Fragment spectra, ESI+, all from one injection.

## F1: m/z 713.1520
- 50-100%: 283.060 [C16H11O5+] 409.091 [C22H17O8+]
- 15-50%: 139.039 [C7H7O3+] 271.059 [C15H11O5+] 284.063 287.053 [C15H11O6+] 299.051 410.092
- 4-15%: 119.959 124.047 153.017 [C7H5O4+] 187.040 255.064 [C15H11O4+] 259.063
ID: C37H29O15+; most likely C37H28O15 as [M+H]+. No structure assigned. Estimated probability 0.86. Elutes at 6.1 min.

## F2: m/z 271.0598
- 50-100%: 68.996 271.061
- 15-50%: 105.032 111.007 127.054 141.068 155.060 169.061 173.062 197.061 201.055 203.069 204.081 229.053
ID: Ion formula C15H11O5+; adduct and structure open. Elutes at 6.7 min.

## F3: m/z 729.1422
- 50-100%: 123.044 [C7H7O2+] 153.018 [C7H5O4+] 163.036 247.059 [C13H11O5+] 271.060 [C15H11O5+]
- 15-50%: 127.039 [C6H7O3+] 139.040 163.060 [C6H11O5+] 257.039 287.053 [C15H11O6+] 289.067 409.091 [C22H17O8+] 559.117
- 4-15%: 259.059 [C14H11O5+]
ID: C37H29O16+; most likely C37H28O16 as [M+H]+. No structure assigned. Estimated probability 0.76. Elutes at 7.4 min.

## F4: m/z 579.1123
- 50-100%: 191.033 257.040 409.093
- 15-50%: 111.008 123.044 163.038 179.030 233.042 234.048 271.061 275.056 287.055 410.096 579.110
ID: By mass alone: 123.044 C7H7O2+, 111.008 C5H3O3+. No confident formula. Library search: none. Elutes at 6.1 min.

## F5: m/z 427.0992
- 50-100%: 139.039 [C7H7O3+]
- 15-50%: 123.043 [C7H7O2+] 135.044 [C8H7O2+] 151.037 [C6H8NaO3+] 247.061 [C13H11O5+] 275.057 283.064 287.060 288.056 301.072 [C16H13O6+] 409.090 [C20H18NaO8+ loss of H2O]
- 4-15%: 163.036 [C7H8NaO3+] 183.042 [C12H7O2+] 203.033 [C11H7O4+]
ID: Ion formula probably C20H20NaO9+. Estimated probability 0.68. Elutes at 6.0 min.

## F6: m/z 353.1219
- 50-100%: 69.033 [C4H5O+] 191.070 [C11H11O3+]
- 15-50%: 81.032 [C5H5O+] 85.031 97.026 99.044 [C5H7O2+] 145.045 145.063 [C10H9O+]
- 4-15%: 101.022 [C4H5O3+] 121.066 203.069 [C12H11O3+] 219.062 227.067 231.061
ID: C17H21O8+; most likely C17H20O8 as [M+H]+. No structure assigned. Estimated probability 0.76. Elutes at 7.3 min.

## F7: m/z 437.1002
- 50-100%: 84.045 [C4H6NO+] 245.028 [C9H9O8+] 308.058 [C14H14NO5S+]
- 15-50%: 130.049 [C5H8NO3+] 189.053 219.010 [C11H7O3S+] 246.029 291.034 [C17H9NO2S+•] 437.104 [C19H21N2O8S+ (precursor)]
- 4-15%: 191.013 199.023 [C8H7O6+] 216.066 [C12H10NO3+] 374.067 [C18H16NO6S+ loss of CH5NO2] 420.073 [C19H18NO8S+ loss of NH3]
ID: C19H21N2O8S+; most likely C19H20N2O8S as [M+H]+. No structure assigned. Likely class: Carboxylic acids and derivatives. Estimated probability 0.76. Elutes at 6.5 min.
Structure candidates for C19H20N2O8S [M+H]+, most likely first: 0.13 CC1=C(SCC(NC(=O)CCC(N)C(=O)O)C(=O)O)C(=O)c2c(O)cccc2C1=O (in silico) | 0.87 none of these

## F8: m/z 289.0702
- 50-100%: 135.043 [C8H7O2+] 139.038 [C7H7O3+]
- 15-50%: 111.045 123.046 127.038 [C6H7O3+] 151.038 [C8H7O3+]
- 4-15%: 89.039 [C7H5+] 93.033 [C6H5O+] 107.047 128.047 140.040 182.976 243.135 261.073
ID: Ion formula C15H13O6+; adduct and structure open. This scan alone may not settle the call. Estimated probability 0.98. Elutes at 7.5 min.

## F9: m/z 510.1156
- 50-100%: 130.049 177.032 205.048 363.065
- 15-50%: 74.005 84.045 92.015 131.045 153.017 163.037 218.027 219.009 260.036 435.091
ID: By mass alone: 130.049 C5H8NO3+, 84.045 C4H6NO+. Commonly read as 84.045 (glutamate or glutamine fragment), though other structures fit. No confident formula. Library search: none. Elutes at 7.5 min.

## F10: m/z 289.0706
- 50-100%: 123.043 [C7H7O2+] 135.045 [C8H7O2+]
- 15-50%: 65.040 89.040 93.033 [C6H5O+] 111.044 [C6H7O2+] 124.047 139.041 151.041 163.036 168.060
- 4-15%: 105.033 [C7H5O+] 131.053 185.090
ID: Ion formula C15H13O6+; adduct and structure open. This scan alone may not settle the call. Estimated probability 0.95. Elutes at 6.0 min.
Structure candidates for C15H12O6 [M+H]+, most likely first: 0.06 O=C1c2cc(O)cc(O)c2OCC1c1ccc(O)c(O)c1 | 0.04 CC1(c2ccc(O)c(O)c2)Oc2cc(O)cc(O)c2C1=O | 0.03 Dalbergioidin, O=C1c2c(O)cc(O)cc2OCC1c1ccc(O)cc1O | 0.87 none of these

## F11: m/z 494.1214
- 50-100%: 216.066 [C12H10NO3+] 244.042 245.028 [C9H9O8+] 347.068 [C16H15N2O5S+]
- 15-50%: 84.044 [C4H6NO+] 130.051 262.053 [C13H12NO3S+] 273.021 [C14H9O4S+] 365.078 [C16H17N2O6S+] 419.095 494.127
- 4-15%: 235.041 [C12H11O3S+] 246.033 291.028 [C9H11N2O7S+]
ID: C21H24N3O9S+; most likely C21H23N3O9S as [M+H]+. No structure assigned. Likely class: Carboxylic acids and derivatives. Estimated probability 0.79. Elutes at 7.5 min.
Structure candidates for C21H23N3O9S [M+H]+, most likely first: 0.50 CC1=C(SCC(NC(=O)CCC(N)C(=O)O)C(=O)NCC(=O)O)C(=O)c2c(O)cccc2C1=O | 0.50 none of these

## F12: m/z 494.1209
- 50-100%: 216.065 347.069 [C16H15N2O5S+] 365.080 [C16H17N2O6S+]
- 15-50%: 84.044 [C4H6NO+] 244.043 245.027 262.053 419.089 [C19H19N2O7S+ loss of C2H5NO2] 494.124 [C21H24N3O9S+ (precursor)]
- 4-15%: 130.049 [C5H8NO3+] 189.053 [C11H9O3+] 219.012 228.065 348.074
ID: C21H24N3O9S+; most likely C21H23N3O9S as [M+H]+. No structure assigned. Likely class: Carboxylic acids and derivatives. Estimated probability 0.80. Elutes at 7.0 min.
Structure candidates for C21H23N3O9S [M+H]+, most likely first: 0.50 CC1=C(SCC(NC(=O)CCC(N)C(=O)O)C(=O)NCC(=O)O)C(=O)c2c(O)cccc2C1=O | 0.50 none of these

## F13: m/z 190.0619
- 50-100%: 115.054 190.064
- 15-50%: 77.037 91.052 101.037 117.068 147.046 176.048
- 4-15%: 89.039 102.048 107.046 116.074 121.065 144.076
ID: By mass alone: 121.065 C8H9O+, 115.054 C9H7+, 89.039 C7H5+. No confident formula. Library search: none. Elutes at 7.2 min.

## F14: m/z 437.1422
- 50-100%: 107.049 [C7H7O+]
- 15-50%: 211.059 [C10H11O5+] 317.099 353.101 [C20H17O6+ loss of CH8O4]
- 4-15%: 108.053 159.043 [C10H7O2+] 193.046 235.057 275.091 [C15H15O5+] 287.093 288.101 299.095 [C10H19O10+] 309.059 [C14H13O8+] 341.105
ID: Tentatively Phloridzin, O=C(CCc1ccc(O)cc1)c1c(O)cc(O)cc1OC1OC(CO)C(O)C(O)C1O or a related isomer (C21H24O10, [M+H]+). Likely class: Flavonoids. Estimated probability 0.69. Elutes at 7.6 min.
Structure candidates for C21H24O10 [M+H]+, most likely first: 0.22 Phloridzin, O=C(CCc1ccc(O)cc1)c1c(O)cc(O)cc1OC1OC(CO)C(O)C(O)C1O | 0.11 Trilobatin, O=C(CCc1ccc(O)cc1)c1c(O)cc(OC2OC(CO)C(O)C(O)C2O)cc1O | 0.08 O=C(CCc1ccc(O)cc1)c1c(O)cc(O)cc1OC1OC(O)C(O)C(CO)C1O | 0.07 Nothofagin, O=C(CCc1ccc(O)cc1)c1c(O)cc(O)c(C2OC(CO)C(O)C(O)C2O)c1O | 0.05 O=C(CCc1ccc(OC2OC(CO)C(O)C(O)C2O)cc1)c1c(O)cc(O)cc1O | 0.47 none of these

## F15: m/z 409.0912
- 50-100%: 283.060 [C16H11O5+]
- 15-50%: 217.050 [C12H9O4+] 255.062 284.061
- 4-15%: 68.997 [C3HO2+] 83.058 152.062 [C12H8+•] 161.029 187.041 190.148 193.055 228.042 [C13H8O4+•] 242.055 [C14H10O4+•] 299.057
ID: Ion formula probably C22H17O8+. Estimated probability 0.59. Elutes at 6.1 min.
Structure candidates for C22H16O8 [M+H]+, most likely first: 0.06 COc1cc(C(=O)O)cc(OC(=O)c2ccc3c(c2)Oc2ccccc2O3)c1OC | 0.04 Cc1cc(O)c(-c2c(-c3ccc4c(c3)OCCO4)oc3cc(C)oc(=O)c23)c(=O)o1 | 0.90 none of these

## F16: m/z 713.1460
- 50-100%: 283.060 [C16H11O5+] 409.091 [C22H17O8+]
- 15-50%: 287.054 [C15H11O6+] 299.058
- 4-15%: 123.045 [C7H7O2+] 127.037 139.038 [C7H7O3+] 153.012 265.049 [C16H9O4+] 271.062 272.059 273.077 311.043 410.098 [C22H18O8+•]
ID: C37H29O15+; most likely C37H28O15 as [M+H]+. No structure assigned. Estimated probability 0.86. Elutes at 6.7 min.

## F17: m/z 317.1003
- 50-100%: 135.044 [C8H7O2+] 203.070 [C12H11O3+] 227.070 [C14H11O3+ loss of C3H6O3]
- 15-50%: 45.035 61.029 97.029 [C5H5O2+] 147.082 159.044 [C10H7O2+] 175.075 [C11H11O2+] 211.070 226.064 229.083 257.081 [C15H13O4+ loss of C2H4O2] 287.087
ID: C17H17O6+; most likely C17H16O6 as [M+H]+. No structure assigned. Estimated probability 0.84. Elutes at 6.3 min.

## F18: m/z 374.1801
- 50-100%: 137.059 [C8H9O2+]
- 4-15%: 45.033 [C2H5O+] 83.013 [C4H3O2+] 85.029 91.041 97.028 [C5H5O2+] 138.063 145.051 180.085 [C6H14NO5+] 195.102 [C11H15O3+]
- 0-4%: 65.065 123.056 137.095 325.108
ID: Tentatively Zingerone I(2)-glucopyranoside, COc1cc(CCC(C)=O)ccc1OC1OC(CO)C(O)C(O)C1O or a related isomer (C17H24O8, [M+NH4]+). Likely class: Organooxygen compounds. Estimated probability 0.64. Elutes at 5.9 min.
Structure candidates for C17H24O8 [M+NH4]+, most likely first: 0.64 Zingerone I(2)-glucopyranoside, COc1cc(CCC(C)=O)ccc1OC1OC(CO)C(O)C(O)C1O | 0.36 none of these

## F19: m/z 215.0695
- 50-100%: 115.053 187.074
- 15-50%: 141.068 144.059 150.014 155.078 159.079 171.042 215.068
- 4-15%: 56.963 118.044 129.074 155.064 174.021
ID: Ion formula C13H11O3+; adduct and structure open. Elutes at 7.4 min.

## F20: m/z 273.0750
- 50-100%: 123.045 [C7H7O2+]
- 4-15%: 77.039 [C6H5+] 105.043 111.006 124.050 153.018 [C7H5O4+] 273.077 [C15H13O5+ (precursor)]
- 0-4%: 95.052 97.100 116.063 119.048 122.996 136.054 143.048
ID: C15H13O5+; most likely C15H12O5 as [M+H]+. No structure assigned. Estimated probability 0.76. Elutes at 6.9 min.

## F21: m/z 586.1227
- 50-100%: 153.018 [C7H5O4+]
- 15-50%: 123.047 [C4H11O2S+] 163.039 [C9H7O3+] 283.061 [C16H11O5+]
- 4-15%: 139.042 [C4H11O3S+] 208.031 215.052 [C13H11OS+] 218.045 [C11H8NO4+] 232.048 [C5H14NO7S+] 247.055 305.072 [C8H17O12+] 349.083 416.097 435.108 [C21H23O8S+]
ID: Ion formula probably C24H28NO14S+. This scan alone may not settle the call. Estimated probability 0.76. Elutes at 7.7 min.

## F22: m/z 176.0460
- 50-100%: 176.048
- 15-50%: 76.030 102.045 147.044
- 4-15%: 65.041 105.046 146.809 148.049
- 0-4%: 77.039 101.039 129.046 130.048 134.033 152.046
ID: Precursor loses C2H2O3 to 102.045. By mass alone: 101.039 C8H5+. No confident formula. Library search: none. Elutes at 6.4 min.

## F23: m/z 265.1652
- 50-100%: 46.065 [C2H8N+]
- 15-50%: 72.044 [C3H6NO+]
- 4-15%: 220.112
- 0-4%: 47.068 104.051 147.066
ID: Tentatively 3,3'-(4-Methylbenzene-1,3-diyl)bis(1,1-dimethylurea), Cc1ccc(NC(=O)N(C)C)cc1NC(=O)N(C)C (C13H20N4O2, [M+H]+). Estimated probability 0.59. Elutes at 6.7 min.
Structure candidates for C13H20N4O2 [M+H]+, most likely first: 0.59 3,3'-(4-Methylbenzene-1,3-diyl)bis(1,1-dimethylurea), Cc1ccc(NC(=O)N(C)C)cc1NC(=O)N(C)C | 0.19 Cc1c(NC(=O)N(C)C)cccc1NC(=O)N(C)C | 0.22 none of these

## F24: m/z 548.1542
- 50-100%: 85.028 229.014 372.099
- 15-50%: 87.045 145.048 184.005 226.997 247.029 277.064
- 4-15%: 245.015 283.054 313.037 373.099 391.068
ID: By mass alone: 85.028 C4H5O2+. No confident formula. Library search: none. Elutes at 6.4 min.

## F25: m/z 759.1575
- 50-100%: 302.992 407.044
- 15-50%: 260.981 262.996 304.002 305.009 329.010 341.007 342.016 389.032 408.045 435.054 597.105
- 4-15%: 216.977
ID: Precursor loses C6H10O5 to 597.105, C12H20O10 to 435.054. No confident formula. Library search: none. Elutes at 6.3 min.

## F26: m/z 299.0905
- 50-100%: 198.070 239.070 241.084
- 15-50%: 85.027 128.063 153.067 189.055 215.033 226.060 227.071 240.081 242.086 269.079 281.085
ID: Ion formula C17H15O5+; adduct and structure open. Elutes at 6.4 min.

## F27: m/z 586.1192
- 50-100%: 153.018 [C7H5O4+]
- 15-50%: 123.044 [C7H7O2+]
- 4-15%: 127.039 [C6H7O3+] 139.039 [C7H7O3+] 147.044 [C9H7O2+] 154.023 163.040 165.054 [C9H9O3+] 171.030 245.041 [C17H9S+] 247.061 [C13H11O5+] 271.059 283.060 [C16H11O5+] 434.089
ID: Ion formula probably C24H28NO14S+. This scan alone may not settle the call. Estimated probability 0.69. Elutes at 6.6 min.

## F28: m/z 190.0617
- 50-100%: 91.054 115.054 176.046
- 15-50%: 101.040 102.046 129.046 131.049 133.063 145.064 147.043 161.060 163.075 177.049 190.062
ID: Ion formula probably C9H8N3O2+. This scan alone may not settle the call. Elutes at 6.6 min.

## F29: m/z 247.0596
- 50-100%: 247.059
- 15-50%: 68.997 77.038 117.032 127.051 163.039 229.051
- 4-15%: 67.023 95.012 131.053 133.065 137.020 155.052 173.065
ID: Tentatively hispidin, O=c1cc(O)cc(C=Cc2ccc(O)c(O)c2)o1 (C13H10O5, [M+H]+). Elutes at 6.1 min.

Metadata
Species: Nepenthes x ventrata
Mass spectrometer: Bruker Daltonics maXis series
Treatment: fed Drosophila melanogaster
Material: pitcher tissue
Method: concentrated injection, positive mode
Extract: polar (methanol buffer)
Time: 72 h
Project: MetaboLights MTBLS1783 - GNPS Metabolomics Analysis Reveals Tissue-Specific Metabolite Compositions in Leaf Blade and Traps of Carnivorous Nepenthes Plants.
